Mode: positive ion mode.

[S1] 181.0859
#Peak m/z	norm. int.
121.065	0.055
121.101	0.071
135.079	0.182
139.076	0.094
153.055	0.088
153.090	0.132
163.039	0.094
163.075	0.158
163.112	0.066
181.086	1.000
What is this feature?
Likely formula C10H12O3 ([M+H]+, ion C10H13O3+). (p = 0.83). Retention time: 0.4 min.
Assigned peaks: 121.065 = C8H9O+ loss of C2H4O2; 135.079 = C9H11O+ loss of CH2O2; 139.076 = C8H11O2+ loss of C2H2O; 153.055 = C8H9O3+ loss of C2H4; 153.090 = C9H13O2+ loss of CO; 163.075 = C10H11O2+ loss of H2O; 181.086 = C10H13O3+ (precursor)

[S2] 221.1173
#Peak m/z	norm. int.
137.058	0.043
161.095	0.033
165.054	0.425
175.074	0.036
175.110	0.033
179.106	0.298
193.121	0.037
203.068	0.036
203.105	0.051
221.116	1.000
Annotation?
Likely formula C13H16O3 ([M+H]+, ion C13H17O3+). (p = 0.80). Retention time: 0.5 min.
Assigned peaks: 137.058 = C8H9O2+ loss of C5H8O; 161.095 = C11H13O+ loss of C2H4O2; 165.054 = C9H9O3+ loss of C4H8; 175.074 = C11H11O2+ loss of C2H6O; 175.110 = C12H15O+ loss of CH2O2; 179.106 = C11H15O2+ loss of C2H2O; 193.121 = C12H17O2+ loss of CO; 203.105 = C13H15O2+ loss of H2O; 221.116 = C13H17O3+ (precursor)

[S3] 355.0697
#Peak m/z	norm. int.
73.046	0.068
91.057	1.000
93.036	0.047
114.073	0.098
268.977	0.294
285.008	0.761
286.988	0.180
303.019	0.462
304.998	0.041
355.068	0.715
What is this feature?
Likely siloxane background ion. This scan alone may not settle the call. (p = 0.93). Retention time: 0.5 min.

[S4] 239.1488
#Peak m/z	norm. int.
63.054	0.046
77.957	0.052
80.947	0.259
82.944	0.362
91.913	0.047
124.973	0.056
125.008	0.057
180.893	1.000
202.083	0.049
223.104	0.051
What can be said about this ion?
Best ion formula, uncertain: C10H23O6+. This scan alone may not settle the call. Much of the strong signal is not assigned to this ion. Retention time: 0.6 min.

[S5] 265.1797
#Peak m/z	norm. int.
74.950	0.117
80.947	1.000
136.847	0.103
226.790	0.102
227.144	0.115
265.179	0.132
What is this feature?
Ion formula C16H25O3+; adduct and structure open. This scan alone may not settle the call. Retention time: 0.6 min.

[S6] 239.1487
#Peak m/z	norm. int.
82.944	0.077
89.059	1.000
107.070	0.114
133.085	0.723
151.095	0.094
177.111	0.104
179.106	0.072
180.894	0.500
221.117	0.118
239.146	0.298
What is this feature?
Tentatively pentaethylene glycol, OCCOCCOCCOCCOCCO or a related isomer (C10H22O6, [M+H]+). This scan alone may not settle the call. (p = 0.54). Retention time: 0.8 min.
Assigned peaks: 89.059 = C4H9O2+; 107.070 = C4H11O3+; 133.085 = C6H13O3+; 151.095 = C6H15O4+ loss of C4H8O2; 177.111 = C8H17O4+ loss of C2H6O2; 239.146 = C10H23O6+ (precursor)
Chance of each structure for C10H22O6 [M+H]+: pentaethylene glycol, OCCOCCOCCOCCOCCO (39%); not listed (61%)

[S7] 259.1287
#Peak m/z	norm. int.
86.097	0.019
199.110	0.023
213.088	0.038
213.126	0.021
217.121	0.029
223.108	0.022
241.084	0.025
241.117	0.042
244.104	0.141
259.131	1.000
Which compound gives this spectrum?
Neutral losses: H2O to 241.117. Candidate ion formulas, none certain: C11H19N2O5+ 0.43. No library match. Retention time: 0.9 min.

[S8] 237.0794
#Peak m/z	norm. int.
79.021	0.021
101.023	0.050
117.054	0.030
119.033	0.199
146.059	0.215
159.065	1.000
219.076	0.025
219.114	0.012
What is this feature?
Small ions: 159.065 C7H11O4+, 119.033 C4H7O4+, 101.023 C4H5O3+. Candidate ion formulas, none certain: C9H17O5S+ 0.38. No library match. Retention time: 1.0 min.

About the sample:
Source given for the study: environmental samples
Mass spectrometer: LTQ Orbitrap Elite
Sample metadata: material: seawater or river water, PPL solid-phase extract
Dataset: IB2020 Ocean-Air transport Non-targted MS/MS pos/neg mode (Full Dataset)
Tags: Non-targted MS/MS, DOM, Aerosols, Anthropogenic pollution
